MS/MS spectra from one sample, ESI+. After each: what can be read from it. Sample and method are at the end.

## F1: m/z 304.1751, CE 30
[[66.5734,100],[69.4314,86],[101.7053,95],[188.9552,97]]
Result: Tentative composition C14H26NO6+. A better scan would help confirm this. Some main peaks are unassigned, so the spectrum may be mixed. RT 198 s.

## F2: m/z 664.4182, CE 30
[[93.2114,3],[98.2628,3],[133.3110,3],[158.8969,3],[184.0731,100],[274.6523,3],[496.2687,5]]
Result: Tentatively the lipid PS 27:1 (C33H62NO10P, [M+H]+). (p = 0.62). RT 198 s.

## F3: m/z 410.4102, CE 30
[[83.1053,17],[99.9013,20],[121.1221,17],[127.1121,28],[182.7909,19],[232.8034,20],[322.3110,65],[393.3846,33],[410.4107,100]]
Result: C25H52N3O+; most likely C25H51N3O as [M+H]+. No structure assigned. The spectrum may be mixed. RT 198 s.

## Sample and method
Organism or sample type: Caenorhabditis elegans
Acquired on: Thermo Orbitrap ID-X Tribrid
Method: positive mode lipidomics, C18
Medium: NGM plates with OP50, 51 mM NaCl
Time: day 1 adult
Genotype: wild type
Material: whole worms (day 1 adults)
This injection: sample source: C.Elegans tissue
Study: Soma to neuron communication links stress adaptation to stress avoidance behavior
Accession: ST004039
